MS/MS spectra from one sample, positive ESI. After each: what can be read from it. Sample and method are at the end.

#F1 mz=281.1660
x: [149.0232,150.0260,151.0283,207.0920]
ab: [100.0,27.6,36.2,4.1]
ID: Ion formula probably C16H23O4+. What was isolated is the M+2 isotope of that ion. Confidence 0.78. Observed at 5.0 min.

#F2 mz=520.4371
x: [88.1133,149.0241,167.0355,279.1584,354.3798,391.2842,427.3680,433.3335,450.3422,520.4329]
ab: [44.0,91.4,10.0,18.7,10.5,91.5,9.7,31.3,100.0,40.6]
annotation: [null,"C8H5O3+",null,"C16H23O4+",null,"C24H39O4+ (loss of C8H19N)",null,"C27H45O4+ (loss of C5H13N)",null,"C32H58NO4+ precursor"]
ID: Ion formula probably C32H58NO4+. A better scan would help confirm this. Confidence 0.67. Observed at 5.0 min.

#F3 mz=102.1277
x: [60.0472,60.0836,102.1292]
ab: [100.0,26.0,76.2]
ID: Ion formula probably C6H16N+. Much of the strong signal is not assigned to this ion. Observed at 5.0 min.

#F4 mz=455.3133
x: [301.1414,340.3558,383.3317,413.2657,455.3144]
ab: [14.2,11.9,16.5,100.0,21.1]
annotation: ["C16H22NaO4+ (loss of C11H22)",null,null,"C24H38NaO4+ (loss of C3H6)","C27H44NaO4+ precursor"]
ID: Ion formula probably C27H44NaO4+. Confidence 0.61. Observed at 5.1 min.

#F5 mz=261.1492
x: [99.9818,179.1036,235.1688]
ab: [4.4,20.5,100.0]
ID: Ion formula C16H21O3+; adduct and structure open. A better scan would help confirm this. Much of the strong signal is not assigned to this ion. Observed at 5.1 min.

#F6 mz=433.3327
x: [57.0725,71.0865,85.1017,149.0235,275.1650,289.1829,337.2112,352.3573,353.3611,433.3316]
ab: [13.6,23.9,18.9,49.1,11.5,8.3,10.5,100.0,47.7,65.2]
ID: Ion formula C27H45O4+; adduct and structure open. Much of the strong signal is not assigned to this ion. Observed at 5.1 min.

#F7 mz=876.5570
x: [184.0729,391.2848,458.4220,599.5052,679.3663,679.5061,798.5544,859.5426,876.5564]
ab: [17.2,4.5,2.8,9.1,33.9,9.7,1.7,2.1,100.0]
annotation: ["C5H15NO4P+","C24H39O4+","C27H56NO4+","C39H67O4+","C32H58NO12P+•","C40H72O6P+ (loss of C5H11NO7)",null,null,"C45H83NO13P+ precursor"]
ID: Ion formula probably C45H83NO13P+. A better scan would help confirm this. Confidence 0.73. Observed at 5.1 min.

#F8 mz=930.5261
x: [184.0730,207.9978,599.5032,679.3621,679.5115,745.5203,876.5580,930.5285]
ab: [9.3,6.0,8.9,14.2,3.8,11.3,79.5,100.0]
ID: Ion formula probably C52H78NNaO10P+. Another ion of the same compound would help confirm this. Observed at 5.1 min.

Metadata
Run details: run type: pooled QC
Project: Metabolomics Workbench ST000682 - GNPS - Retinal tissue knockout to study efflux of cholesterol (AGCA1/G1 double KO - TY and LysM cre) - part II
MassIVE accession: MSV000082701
